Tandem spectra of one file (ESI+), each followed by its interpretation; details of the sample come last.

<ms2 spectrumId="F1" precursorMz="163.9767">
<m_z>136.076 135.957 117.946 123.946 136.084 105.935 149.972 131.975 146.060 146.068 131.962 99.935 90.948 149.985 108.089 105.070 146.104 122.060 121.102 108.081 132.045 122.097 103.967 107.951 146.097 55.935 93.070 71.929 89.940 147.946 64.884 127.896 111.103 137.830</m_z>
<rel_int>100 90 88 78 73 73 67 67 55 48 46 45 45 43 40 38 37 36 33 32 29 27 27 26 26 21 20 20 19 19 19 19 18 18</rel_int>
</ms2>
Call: Likely inorganic or metal-containing ion. This scan alone may not settle the call. Estimated probability 0.78. RT 12.9 min.

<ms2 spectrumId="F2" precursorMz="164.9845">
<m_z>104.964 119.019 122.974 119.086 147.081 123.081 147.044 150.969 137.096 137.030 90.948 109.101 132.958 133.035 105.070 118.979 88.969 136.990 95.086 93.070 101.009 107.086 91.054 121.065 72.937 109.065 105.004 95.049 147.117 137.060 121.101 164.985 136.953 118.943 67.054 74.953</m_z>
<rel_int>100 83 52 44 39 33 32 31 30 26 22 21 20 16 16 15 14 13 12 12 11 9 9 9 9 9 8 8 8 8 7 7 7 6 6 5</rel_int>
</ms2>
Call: Reads as iron adduct ion (FeC3H9O4+). This scan alone may not settle the call. Estimated probability 0.95. RT 12.8 min.

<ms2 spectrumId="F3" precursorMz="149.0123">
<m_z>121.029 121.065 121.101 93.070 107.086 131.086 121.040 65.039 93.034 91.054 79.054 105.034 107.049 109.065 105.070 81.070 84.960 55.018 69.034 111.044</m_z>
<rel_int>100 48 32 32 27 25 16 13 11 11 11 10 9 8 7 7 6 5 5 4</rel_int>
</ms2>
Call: Fragments with one fitting formula: 55.018 C3H3O+. RT 12.8 min.

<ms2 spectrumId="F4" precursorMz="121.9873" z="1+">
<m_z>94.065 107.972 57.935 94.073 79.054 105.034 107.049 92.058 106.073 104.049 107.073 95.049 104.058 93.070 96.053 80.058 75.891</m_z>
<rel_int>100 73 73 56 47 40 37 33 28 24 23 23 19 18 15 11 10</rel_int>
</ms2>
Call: No annotation. RT 12.9 min.

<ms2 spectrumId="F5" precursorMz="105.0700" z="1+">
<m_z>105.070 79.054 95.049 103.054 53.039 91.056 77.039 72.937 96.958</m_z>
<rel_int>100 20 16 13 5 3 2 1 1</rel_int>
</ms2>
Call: Ion formula C8H9+; adduct and structure open. RT 12.8 min.

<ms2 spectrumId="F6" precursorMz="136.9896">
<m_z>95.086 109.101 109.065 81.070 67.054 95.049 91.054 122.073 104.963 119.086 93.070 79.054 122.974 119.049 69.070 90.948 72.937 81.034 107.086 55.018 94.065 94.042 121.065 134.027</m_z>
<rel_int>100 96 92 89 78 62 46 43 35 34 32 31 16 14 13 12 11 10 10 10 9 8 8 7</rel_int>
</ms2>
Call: Reads as iron adduct ion (FeC2H9O3+). This scan alone may not settle the call. Estimated probability 0.95. RT 12.9 min.

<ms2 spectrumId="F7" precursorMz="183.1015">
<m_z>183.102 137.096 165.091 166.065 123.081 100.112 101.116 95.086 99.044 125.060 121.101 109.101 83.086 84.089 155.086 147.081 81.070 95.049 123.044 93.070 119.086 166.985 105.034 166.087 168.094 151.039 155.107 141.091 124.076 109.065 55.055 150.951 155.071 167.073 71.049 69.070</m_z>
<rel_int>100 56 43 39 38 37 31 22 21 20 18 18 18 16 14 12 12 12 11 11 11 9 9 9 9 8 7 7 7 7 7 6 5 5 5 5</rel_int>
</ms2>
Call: Losses from the precursor: H2O to 165.091, CH2O2 to 137.096, C2H4O2 to 123.081, C2H2O3 to 109.101. Assigned ions: 165.091 C10H13O2+, 137.096 C9H13O+, 123.081 C8H11O+, 95.086 C7H11+. Likely formula C10H14O3 ([M+H]+, ion C10H15O3+). Estimated probability 0.79. RT 12.8 min.

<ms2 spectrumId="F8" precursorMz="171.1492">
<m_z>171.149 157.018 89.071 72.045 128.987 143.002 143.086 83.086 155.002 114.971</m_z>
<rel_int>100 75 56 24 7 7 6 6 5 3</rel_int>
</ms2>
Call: Tentative composition C9H19N2O+. Estimated probability 0.75. RT 12.8 min.

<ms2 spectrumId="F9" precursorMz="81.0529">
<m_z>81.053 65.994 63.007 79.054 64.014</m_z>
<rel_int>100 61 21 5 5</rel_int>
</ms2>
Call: Tentative composition C5H6N+. The selected precursor is its M+1 isotope peak. RT 12.9 min.

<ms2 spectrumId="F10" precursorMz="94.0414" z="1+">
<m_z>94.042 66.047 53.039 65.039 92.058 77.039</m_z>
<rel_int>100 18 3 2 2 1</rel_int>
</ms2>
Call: Losses from the precursor: CO to 66.047. Fragments with one fitting formula: 65.039 C5H5+, 53.039 C4H5+. RT 12.9 min.

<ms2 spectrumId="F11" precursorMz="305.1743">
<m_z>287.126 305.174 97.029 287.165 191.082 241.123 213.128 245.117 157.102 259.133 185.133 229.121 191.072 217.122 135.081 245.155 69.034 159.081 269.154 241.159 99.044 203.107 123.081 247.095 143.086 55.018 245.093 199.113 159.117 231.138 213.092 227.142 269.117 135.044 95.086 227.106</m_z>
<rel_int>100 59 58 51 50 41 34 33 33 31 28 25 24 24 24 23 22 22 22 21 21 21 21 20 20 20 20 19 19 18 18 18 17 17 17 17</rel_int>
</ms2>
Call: Losses from the precursor: H2O to 287.165, 2 H2O to 269.154, C2H6O to 259.133, CH2O2 + H2O to 241.159. Tentative composition C18H25O4+. Estimated probability 0.76. RT 12.8 min.

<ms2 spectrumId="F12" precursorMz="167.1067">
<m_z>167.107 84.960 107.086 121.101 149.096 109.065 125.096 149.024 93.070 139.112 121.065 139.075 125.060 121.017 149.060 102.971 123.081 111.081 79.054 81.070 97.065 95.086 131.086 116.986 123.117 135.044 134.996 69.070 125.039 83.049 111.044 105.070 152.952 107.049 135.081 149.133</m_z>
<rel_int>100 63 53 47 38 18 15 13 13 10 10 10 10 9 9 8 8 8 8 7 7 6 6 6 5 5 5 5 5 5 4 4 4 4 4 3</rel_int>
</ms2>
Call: Losses from the precursor: H2O to 149.096, C2H2O to 125.096, CH2O2 to 121.101, C2H4O2 to 107.086. Ion formula C10H15O2+; adduct and structure open. Estimated probability 1.00. RT 12.9 min.

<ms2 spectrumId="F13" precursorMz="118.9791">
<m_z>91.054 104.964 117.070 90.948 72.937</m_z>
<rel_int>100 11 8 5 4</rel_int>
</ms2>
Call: Unknown. RT 12.8 min.

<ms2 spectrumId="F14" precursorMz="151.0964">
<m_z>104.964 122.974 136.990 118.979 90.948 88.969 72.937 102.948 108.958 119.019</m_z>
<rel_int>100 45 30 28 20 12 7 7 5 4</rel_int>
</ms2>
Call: Likely formula C6H14O4 ([M+H]+, ion C6H15O4+). Some main peaks are unassigned, so the spectrum may be mixed. RT 12.8 min.

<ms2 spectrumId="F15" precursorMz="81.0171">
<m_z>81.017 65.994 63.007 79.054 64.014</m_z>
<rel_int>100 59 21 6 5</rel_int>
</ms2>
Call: Losses from the precursor: H2O to 63.007. RT 12.9 min.

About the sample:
Acquired on: Q Exactive HF
Study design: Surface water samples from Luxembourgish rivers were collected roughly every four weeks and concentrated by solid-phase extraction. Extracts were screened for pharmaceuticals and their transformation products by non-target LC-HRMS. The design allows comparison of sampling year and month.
Setting: river, Luxembourg monitoring
Material: river surface water
Method: LC-HRMS Q Exactive HF, positive mode
Extract: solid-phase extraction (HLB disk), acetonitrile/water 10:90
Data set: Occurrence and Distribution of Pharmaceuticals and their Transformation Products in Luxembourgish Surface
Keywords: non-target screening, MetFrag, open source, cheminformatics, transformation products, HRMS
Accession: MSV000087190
